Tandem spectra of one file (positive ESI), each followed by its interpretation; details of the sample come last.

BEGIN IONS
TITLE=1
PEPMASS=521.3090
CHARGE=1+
81.070 12 C6H9+
89.060 19 C4H9O2+
93.070 13 C7H9+
95.049 9 C6H7O+
95.086 9 C7H11+
107.086 13 C8H11+
109.065 9 C7H9O+
109.101 14 C8H13+
111.080 12 C7H11O+
121.101 11 C9H13+
123.081 9 C8H11O+
125.096 21 C8H13O+
127.112 11 C8H15O+
133.101 9 C10H13+
137.096 9 C9H13O+
143.107 16 C8H15O2+
145.101 9 C11H13+
521.307 100 C24H50KO9+ (precursor)
END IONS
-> Tentatively PPG (8), CC(O)COC(C)COC(C)COC(C)COC(C)COC(C)COC(C)COC(C)CO (C24H50O9, [M+K]+). This ion alone may not settle the call. Estimated probability 0.59. tR 234 s.

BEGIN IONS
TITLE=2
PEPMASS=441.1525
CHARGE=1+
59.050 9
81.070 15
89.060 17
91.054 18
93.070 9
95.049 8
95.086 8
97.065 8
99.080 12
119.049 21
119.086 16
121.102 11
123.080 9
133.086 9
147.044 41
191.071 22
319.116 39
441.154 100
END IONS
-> Low-mass fragments fit 133.086 C6H13O3+, 123.080 C8H11O+, 121.102 C9H13+, 119.086 C9H11+, 99.080 C6H11O+, 97.065 C6H9O+, 95.086 C7H11+, 95.049 C6H7O+, 93.070 C7H9+, 91.054 C7H7+, 89.060 C4H9O2+, 81.070 C6H9+. Often a marker: 133.086 (polyethylene glycol unit), 91.054 (benzyl or tropylium), 89.060 (polyethylene glycol unit); isomers are possible. tR 234 s.

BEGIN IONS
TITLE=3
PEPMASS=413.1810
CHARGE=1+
59.050 3
83.086 3
87.044 3
89.060 23 C4H9O2+
95.086 4
97.101 3
105.034 13 C7H5O+
113.060 6 C6H9O2+
115.039 12 C5H7O3+
123.081 4 C8H11O+
125.096 4
137.096 2
149.060 100 C9H9O2+
151.075 2
159.065 4
193.086 9 C11H13O3+
203.091 3
247.118 3
END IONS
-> Ion C20H29O9+, likely [M+H]+ of C20H28O9; structure open. Estimated probability 0.82. tR 235 s.

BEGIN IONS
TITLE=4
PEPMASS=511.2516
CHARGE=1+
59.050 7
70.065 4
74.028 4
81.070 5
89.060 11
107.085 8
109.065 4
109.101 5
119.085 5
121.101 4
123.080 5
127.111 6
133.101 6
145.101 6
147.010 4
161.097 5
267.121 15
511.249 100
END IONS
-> Low-mass fragments fit 145.101 C11H13+, 133.101 C10H13+, 121.101 C9H13+, 119.085 C9H11+, 109.101 C8H13+, 109.065 C7H9O+, 107.085 C8H11+, 89.060 C4H9O2+, 81.070 C6H9+, 70.065 C4H8N+, 59.050 C3H7O+. Often a marker: 89.060 (polyethylene glycol unit), 70.065 (proline immonium); isomers are possible. tR 235 s.

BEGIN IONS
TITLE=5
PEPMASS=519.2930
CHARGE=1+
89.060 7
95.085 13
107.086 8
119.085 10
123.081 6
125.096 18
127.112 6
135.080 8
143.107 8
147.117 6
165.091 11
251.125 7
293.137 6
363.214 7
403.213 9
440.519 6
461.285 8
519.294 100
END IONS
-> Low-mass fragments fit 165.091 C10H13O2+, 147.117 C11H15+, 143.107 C8H15O2+, 135.080 C9H11O+, 127.112 C8H15O+, 125.096 C8H13O+, 123.081 C8H11O+, 119.085 C9H11+, 107.086 C8H11+, 95.085 C7H11+, 89.060 C4H9O2+. Often a marker: 89.060 (polyethylene glycol unit); isomers are possible. tR 236 s.

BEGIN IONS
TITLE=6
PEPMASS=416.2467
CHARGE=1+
55.055 27 C4H7+
67.055 14 C5H7+
79.054 10 C6H7+
83.086 33 C6H11+
84.089 11
97.101 89 C7H13+
98.105 44
99.080 12 C6H11O+
107.086 21 C8H11+
108.089 14
125.096 100 C8H13O+
126.099 58
189.112 58 C9H17O4+
190.116 41
227.128 17 C12H19O4+
228.131 25
277.216 11 C18H29O2+
398.226 11
END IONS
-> Best ion formula, uncertain: C21H38NO5S+. A better scan would help confirm this. Estimated probability 0.79. tR 236 s.

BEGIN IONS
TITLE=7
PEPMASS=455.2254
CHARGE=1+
55.055 1
67.055 1
79.054 1
83.086 2 C6H11+
93.070 1
97.101 4 C7H13+
107.086 1 C8H11+
111.080 1
125.096 6 C8H13O+
135.080 1
143.107 1
153.091 1
171.102 1 C9H15O3+
189.112 7 C9H17O4+
211.094 26 C9H16NaO4+
245.139 6 C12H21O5+
267.121 20 C12H20NaO5+
455.225 100 C21H36NaO9+ (precursor)
END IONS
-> Best ion formula, uncertain: C21H36NaO9+. tR 236 s.

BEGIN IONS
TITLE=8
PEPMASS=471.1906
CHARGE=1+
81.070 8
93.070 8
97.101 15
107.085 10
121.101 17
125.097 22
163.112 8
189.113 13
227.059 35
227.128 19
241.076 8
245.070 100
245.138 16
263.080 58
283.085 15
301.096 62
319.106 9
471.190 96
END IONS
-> Ranked ion formulas (unconfirmed): C20H31N4O7S+ (100% of fragment height). Low-mass fragments fit 163.112 C11H15O+, 125.097 C8H13O+, 121.101 C9H13+, 107.085 C8H11+, 97.101 C7H13+, 93.070 C7H9+, 81.070 C6H9+. tR 238 s.

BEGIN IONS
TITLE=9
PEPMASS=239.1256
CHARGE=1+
69.070 9 C5H9+
81.070 9 C6H9+
89.060 23 C4H9O2+
93.070 10 C7H9+
95.085 14 C7H11+
99.044 10 C5H7O2+
99.081 11 C6H11O+
107.086 13 C8H11+
109.065 15 C7H9O+
109.101 10 C8H13+
119.086 9 C9H11+
123.080 9 C8H11O+
123.117 9 C9H15+
153.091 33 C9H13O2+
163.075 11
221.118 10
221.154 14
239.126 100 C11H20NaO4+ (precursor)
END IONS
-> Best ion formula, uncertain: C11H20NaO4+. This spectrum alone may not be enough to confirm it. Estimated probability 0.74. tR 239 s.

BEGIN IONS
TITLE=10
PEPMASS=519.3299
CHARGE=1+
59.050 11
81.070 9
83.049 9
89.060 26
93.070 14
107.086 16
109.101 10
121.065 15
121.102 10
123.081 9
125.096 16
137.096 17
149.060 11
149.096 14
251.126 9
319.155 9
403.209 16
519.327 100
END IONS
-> Ranked ion formulas (unconfirmed): C28H48NaO7+ (96% of fragment height). Low-mass fragments fit 149.096 C10H13O+, 137.096 C9H13O+, 125.096 C8H13O+, 123.081 C8H11O+, 121.102 C9H13+, 121.065 C8H9O+, 109.101 C8H13+, 107.086 C8H11+, 93.070 C7H9+, 89.060 C4H9O2+, 83.049 C5H7O+, 81.070 C6H9+, 59.050 C3H7O+. Often a marker: 89.060 (polyethylene glycol unit); isomers are possible. tR 239 s.

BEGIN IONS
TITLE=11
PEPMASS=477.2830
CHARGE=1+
81.070 16 C6H9+
95.086 9 C7H11+
97.101 11 C7H13+
99.044 10 C5H7O2+
105.070 10 C8H9+
107.086 12 C8H11+
123.080 9 C8H11O+
125.096 22 C8H13O+
127.112 12 C8H15O+
149.059 8 C9H9O2+
149.096 11 C10H13O+
162.022 23
163.112 9 C11H15O+
189.112 8 C9H17O4+
233.076 36
289.102 11
459.272 14 C25H40NaO6+
477.285 100 C25H42NaO7+ (precursor)
END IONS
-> Best ion formula, uncertain: C25H42NaO7+. A better scan would help confirm this. Estimated probability 0.71. tR 239 s.

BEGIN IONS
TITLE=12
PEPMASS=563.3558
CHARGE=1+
73.029 3 C3H5O2+
87.045 7 C4H7O2+
89.060 29
93.070 10 C7H9+
95.086 4 C7H11+
102.068 3
121.065 23 C8H9O+
121.102 3 C9H13+
125.096 3 C8H13O+
133.086 14
145.100 2
149.097 3 C10H13O+
165.091 8 C10H13O2+
177.113 3
447.276 9
471.042 2
505.318 4
563.359 100 C30H52NaO8+ (precursor)
END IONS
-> Best ion formula, uncertain: C30H52NaO8+. A better scan would help confirm this. Estimated probability 0.77. tR 239 s.

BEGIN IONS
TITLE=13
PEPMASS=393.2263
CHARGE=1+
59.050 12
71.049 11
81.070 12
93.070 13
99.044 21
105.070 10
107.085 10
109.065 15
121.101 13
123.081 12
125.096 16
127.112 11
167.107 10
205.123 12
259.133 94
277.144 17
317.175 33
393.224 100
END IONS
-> Ranked ion formulas (unconfirmed): C22H33O6+ (100% of fragment height). If C22H33O6+: assigned ions: 317.175 C19H25O4+, 277.144 C16H21O4+, 259.133 C16H19O3+, 205.123 C13H17O2+, 167.107 C10H15O2+, 127.112 C8H15O+, 125.096 C8H13O+, 123.081 C8H11O+, 121.101 C9H13+, 109.065 C7H9O+, 107.085 C8H11+, 105.070 C8H9+, 99.044 C5H7O2+, 93.070 C7H9+, 81.070 C6H9+, 71.049 C4H7O+, 59.050 C3H7O+. tR 239 s.

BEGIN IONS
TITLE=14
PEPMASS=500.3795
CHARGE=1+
57.034 7 C3H5O+
59.050 100 C3H7O+
99.081 2
101.096 1
115.076 4
117.091 36 C6H13O2+
175.133 13 C9H19O3+
233.175 4 C12H25O4+
END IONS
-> Likely PPG (8), CC(O)COC(C)COC(C)COC(C)COC(C)COC(C)COC(C)COC(C)CO (C24H50O9, [M+NH4]+). Estimated probability 0.72. tR 240 s.
Ranked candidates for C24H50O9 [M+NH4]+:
PPG (8), CC(O)COC(C)COC(C)COC(C)COC(C)COC(C)COC(C)COC(C)CO 72%
CC(O)COC(C)COC(C)COC(C)COCC(C)OCC(C)OCC(C)OCC(C)O 6%
something else 22%

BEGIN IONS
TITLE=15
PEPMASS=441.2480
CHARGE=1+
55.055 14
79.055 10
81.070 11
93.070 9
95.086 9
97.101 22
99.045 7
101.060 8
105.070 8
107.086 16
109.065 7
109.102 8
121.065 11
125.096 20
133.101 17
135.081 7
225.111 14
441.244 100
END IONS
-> Ranked ion formulas (unconfirmed): C23H37O8+ (86% of fragment height). If C23H37O8+: peaks explained: 135.081 C9H11O+, 133.101 C10H13+, 125.096 C8H13O+, 121.065 C8H9O+, 109.102 C8H13+, 109.065 C7H9O+, 107.086 C8H11+, 105.070 C8H9+, 101.060 C5H9O2+, 99.045 C5H7O2+, 97.101 C7H13+, 95.086 C7H11+, 93.070 C7H9+, 81.070 C6H9+, 79.055 C6H7+, 55.055 C4H7+. tR 241 s.

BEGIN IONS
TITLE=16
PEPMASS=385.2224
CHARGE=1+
55.055 12 C4H7+
67.055 28 C5H7+
81.070 16 C6H9+
83.086 34 C6H11+
93.070 11 C7H9+
95.086 100 C7H11+
97.101 37 C7H13+
99.081 8 C6H11O+
107.086 15 C8H11+
109.101 32 C8H13+
111.081 16 C7H11O+
125.096 43 C8H13O+
159.102 12 C8H15O3+
175.097 15 C8H15O4+
189.112 27 C9H17O4+
227.127 14 C12H19O4+
267.091 8
385.220 45 C20H33O7+ (precursor)
END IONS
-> Best ion formula, uncertain: C20H33O7+. This ion alone may not settle the call. Estimated probability 0.54. tR 241 s.

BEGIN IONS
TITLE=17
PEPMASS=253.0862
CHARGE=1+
67.055 3
69.070 4
81.070 5
83.086 3
93.070 3
95.086 4
97.101 3
101.095 8
107.086 3
133.101 3
147.117 3
153.021 7
153.070 5 C12H9+
170.048 13
177.102 6
181.065 3 C13H9O+
209.060 76 C14H9O2+
253.086 100 C16H13O3+ (precursor)
END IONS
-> Best ion formula, uncertain: C16H13O3+. Estimated probability 0.52. tR 242 s.
Ranked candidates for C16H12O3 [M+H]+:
spiro[1,3-dioxolane-2,10'-anthracene]-9'-one, O=C1c2ccccc2C2(OCCO2)c2ccccc21 48%
something else 52%

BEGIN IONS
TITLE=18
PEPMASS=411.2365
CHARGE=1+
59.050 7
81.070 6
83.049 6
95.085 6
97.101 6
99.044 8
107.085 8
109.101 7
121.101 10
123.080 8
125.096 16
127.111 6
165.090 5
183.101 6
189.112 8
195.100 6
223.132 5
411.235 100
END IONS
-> Low-mass fragments fit 127.111 C8H15O+, 125.096 C8H13O+, 123.080 C8H11O+, 121.101 C9H13+, 109.101 C8H13+, 107.085 C8H11+, 99.044 C5H7O2+, 97.101 C7H13+, 95.085 C7H11+, 83.049 C5H7O+, 81.070 C6H9+, 59.050 C3H7O+. tR 243 s.

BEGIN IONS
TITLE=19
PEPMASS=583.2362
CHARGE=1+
79.055 12 C6H7+
81.070 11 C6H9+
91.054 12 C7H7+
95.049 44 C6H7O+
117.070 32 C9H9+
131.086 18 C10H11+
143.086 100 C11H11+
155.085 15 C12H11+
157.101 12 C12H13+
159.117 23 C12H15+
183.116 17 C14H15+
201.128 56 C14H17O+
283.130 16 C16H20NaO3+
343.153 20 C18H24NaO5+
403.173 27 C20H28NaO7+
463.194 39 C22H32NaO9+
523.215 51 C24H36NaO11+
583.236 60 C26H40NaO13+ (precursor)
END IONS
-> Best ion formula, uncertain: C26H40NaO13+. Estimated probability 0.74. tR 244 s.

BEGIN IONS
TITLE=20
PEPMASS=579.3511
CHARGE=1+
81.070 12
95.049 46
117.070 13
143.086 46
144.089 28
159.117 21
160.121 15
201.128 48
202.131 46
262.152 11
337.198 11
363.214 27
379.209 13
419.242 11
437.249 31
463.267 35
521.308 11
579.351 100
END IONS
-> Low-mass fragments fit 159.117 C12H15+, 143.086 C11H11+, 117.070 C9H9+, 95.049 C6H7O+, 81.070 C6H9+. tR 245 s.

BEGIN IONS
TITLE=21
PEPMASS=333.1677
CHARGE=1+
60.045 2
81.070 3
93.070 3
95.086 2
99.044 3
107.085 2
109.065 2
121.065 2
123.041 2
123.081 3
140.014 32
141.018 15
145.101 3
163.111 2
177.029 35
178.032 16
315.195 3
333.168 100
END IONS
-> Best ion formula, uncertain: C17H26NaO5+. A better scan would help confirm this. tR 246 s.

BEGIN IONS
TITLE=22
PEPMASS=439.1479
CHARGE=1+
69.070 5 C5H9+
81.070 7 C6H9+
83.086 11 C6H11+
93.070 9 C7H9+
95.086 12 C7H11+
97.101 5 C7H13+
107.086 9 C8H11+
119.086 6 C9H11+
125.096 9 C8H13O+
135.117 5 C10H15+
142.939 6
149.096 11 C10H13O+
163.112 9 C11H15O+
213.113 11 C11H17O4+
227.129 13 C12H19O4+
233.079 82 C11H14NaO4+
317.111 30 C14H18N2NaO5+
439.148 100 C21H24N2NaO7+ (precursor)
END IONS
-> Ion C21H24N2NaO7+, likely [M+Na]+ of C21H24N2O7; structure open. Estimated probability 0.81. tR 246 s.

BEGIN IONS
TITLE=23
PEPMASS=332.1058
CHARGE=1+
60.045 7 C2H6NO+
95.085 1
100.021 1
120.966 2
122.004 2
123.117 1
140.014 94
177.029 100 C4H11NaO4P+
195.039 3
201.970 1
233.091 1
245.001 2
276.043 3
296.259 1
314.267 2
332.106 66 C12H24NNaO4PS+ (precursor)
END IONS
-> Best ion formula, uncertain: C12H24NNaO4PS+. Estimated probability 0.52. tR 247 s.

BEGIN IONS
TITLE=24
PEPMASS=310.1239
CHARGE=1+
57.070 2
71.013 14
82.989 4 H4O3P+
84.045 2
86.990 2
100.022 54 C4H6NS+
105.034 1
116.017 42 C4H6NOS+
118.032 48 C4H8NOS+
166.956 100 C3H4O4PS+
184.967 5
197.998 3
223.019 7 C7H12O4PS+
254.061 4
279.082 1
292.199 2
310.124 2 C12H25NO4PS+ (precursor)
END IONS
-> Best ion formula, uncertain: C12H25NO4PS+. Estimated probability 0.67. tR 247 s.
Ranked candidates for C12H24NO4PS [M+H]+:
CCCCOP(=O)(OCCCC)SC=CC(=O)NC (in silico) 13%
something else 87%

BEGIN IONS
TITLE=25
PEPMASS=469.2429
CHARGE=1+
55.055 8 C4H7+
81.070 8 C6H9+
83.086 11 C6H11+
93.070 10 C7H9+
97.101 32 C7H13+
107.086 11 C8H11+
125.096 36 C8H13O+
133.065 8 C9H9O+
133.101 20 C10H13+
161.096 12 C11H13O+
179.106 7 C11H15O2+
189.091 8 C12H13O2+
189.112 20 C9H17O4+
211.093 10
225.111 15
227.128 9 C12H19O4+
281.135 12
469.242 100 C24H37O9+ (precursor)
END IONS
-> Best ion formula, uncertain: C24H37O9+. Estimated probability 0.57. tR 248 s.

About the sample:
Source: Homo sapiens
MS platform: Q Exactive
Preparation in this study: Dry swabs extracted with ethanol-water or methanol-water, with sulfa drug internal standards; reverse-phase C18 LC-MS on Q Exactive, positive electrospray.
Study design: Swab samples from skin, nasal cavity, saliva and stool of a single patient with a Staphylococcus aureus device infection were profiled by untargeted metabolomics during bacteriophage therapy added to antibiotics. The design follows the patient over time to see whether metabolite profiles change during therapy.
Extract: ethanol-water (1:1)
Time: day 15
Treatment: bacteriophage therapy with antibiotics
Material: skin swab
Method: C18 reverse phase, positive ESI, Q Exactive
Clinical group: Staphylococcus aureus device infection
Dataset: Bacteriophage
Tags: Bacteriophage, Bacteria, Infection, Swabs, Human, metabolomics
